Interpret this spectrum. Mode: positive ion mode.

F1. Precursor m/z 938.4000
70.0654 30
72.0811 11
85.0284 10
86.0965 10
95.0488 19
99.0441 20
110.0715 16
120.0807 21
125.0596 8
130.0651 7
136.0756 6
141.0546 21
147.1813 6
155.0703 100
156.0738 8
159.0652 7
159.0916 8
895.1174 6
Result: Fragments with one fitting formula: 159.0916 C10H11N2+, 155.0703 C8H11O3+, 141.0546 C7H9O3+, 136.0756 C8H10NO+, 130.0651 C9H8N+, 125.0596 C7H9O2+, 120.0807 C8H10N+, 110.0715 C5H8N3+, 99.0441 C5H7O2+, 86.0965 C5H12N+, 85.0284 C4H5O2+, 72.0811 C4H10N+, 70.0654 C4H8N+. Commonly read as 120.0807 (phenylalanine immonium), 110.0715 (histidine immonium), 70.0654 (proline immonium), though other structures fit. RT = 287 s

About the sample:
Organism or sample type: Homo sapiens
Acquired on: Q Exactive
Extract: 80% methanol
Material: saliva
Time: 19:00 h
Dataset: SEED - Saliva Dataset
Tags: saliva, human, SEED
Repository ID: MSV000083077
